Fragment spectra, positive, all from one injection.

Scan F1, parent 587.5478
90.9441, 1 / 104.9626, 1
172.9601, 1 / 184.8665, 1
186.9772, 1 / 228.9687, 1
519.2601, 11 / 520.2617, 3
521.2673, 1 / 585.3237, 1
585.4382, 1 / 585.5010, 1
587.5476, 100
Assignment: Reads as inorganic or metal-containing ion. A better scan would help confirm this. Elutes at 7.2 min.

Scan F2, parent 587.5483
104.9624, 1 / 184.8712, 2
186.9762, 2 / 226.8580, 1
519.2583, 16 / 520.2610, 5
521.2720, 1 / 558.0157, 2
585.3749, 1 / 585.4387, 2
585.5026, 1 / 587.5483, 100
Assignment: Reads as inorganic or metal-containing ion. A better scan would help confirm this. Elutes at 7.1 min.

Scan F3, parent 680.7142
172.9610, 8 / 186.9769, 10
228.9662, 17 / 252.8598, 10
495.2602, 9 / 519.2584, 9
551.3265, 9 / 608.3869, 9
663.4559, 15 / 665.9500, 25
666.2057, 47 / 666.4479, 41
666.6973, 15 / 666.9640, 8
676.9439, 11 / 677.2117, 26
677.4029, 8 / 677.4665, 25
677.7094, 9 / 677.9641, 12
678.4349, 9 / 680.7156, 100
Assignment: Reads as inorganic or metal-containing ion. A better scan would help confirm this. Elutes at 7.2 min.

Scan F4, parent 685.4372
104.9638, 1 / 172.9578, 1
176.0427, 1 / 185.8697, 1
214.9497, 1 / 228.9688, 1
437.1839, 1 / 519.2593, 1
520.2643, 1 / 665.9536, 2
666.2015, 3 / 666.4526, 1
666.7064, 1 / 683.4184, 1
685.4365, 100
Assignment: Tentative composition C42H63NaO4P+. This ion alone may not settle the call. Elutes at 7.2 min.

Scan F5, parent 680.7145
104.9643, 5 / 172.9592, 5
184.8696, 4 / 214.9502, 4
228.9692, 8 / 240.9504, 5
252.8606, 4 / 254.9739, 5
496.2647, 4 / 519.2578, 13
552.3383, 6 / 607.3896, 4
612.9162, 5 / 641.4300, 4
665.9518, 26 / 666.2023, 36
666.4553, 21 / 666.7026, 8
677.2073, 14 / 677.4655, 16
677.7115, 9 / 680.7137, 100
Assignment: Reads as inorganic or metal-containing ion. A better scan would help confirm this. Elutes at 7.2 min.

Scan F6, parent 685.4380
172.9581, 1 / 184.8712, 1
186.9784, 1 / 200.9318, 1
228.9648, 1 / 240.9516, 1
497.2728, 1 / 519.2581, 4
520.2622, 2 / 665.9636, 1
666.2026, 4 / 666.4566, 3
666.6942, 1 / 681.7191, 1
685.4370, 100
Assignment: Tentative composition C42H63NaO4P+. This ion alone may not settle the call. Elutes at 7.2 min.

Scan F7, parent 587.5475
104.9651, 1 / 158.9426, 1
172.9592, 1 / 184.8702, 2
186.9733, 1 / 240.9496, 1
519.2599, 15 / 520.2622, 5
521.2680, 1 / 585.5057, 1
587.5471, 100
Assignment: Reads as inorganic or metal-containing ion. A better scan would help confirm this. Elutes at 7.1 min.

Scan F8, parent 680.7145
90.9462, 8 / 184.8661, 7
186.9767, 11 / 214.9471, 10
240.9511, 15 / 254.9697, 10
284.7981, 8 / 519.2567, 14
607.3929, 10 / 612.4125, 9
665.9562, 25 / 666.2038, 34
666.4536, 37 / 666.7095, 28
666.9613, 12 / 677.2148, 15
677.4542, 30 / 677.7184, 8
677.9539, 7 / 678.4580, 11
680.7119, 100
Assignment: Reads as inorganic or metal-containing ion. A better scan would help confirm this. Elutes at 7.2 min.

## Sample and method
Source: Paenibacillus
MS platform: impact HD
Time: 48 h
Material: bacterial culture extract
Medium: Nutrient Broth
Title: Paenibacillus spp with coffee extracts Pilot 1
Tags: Paenibacillus, Coffee
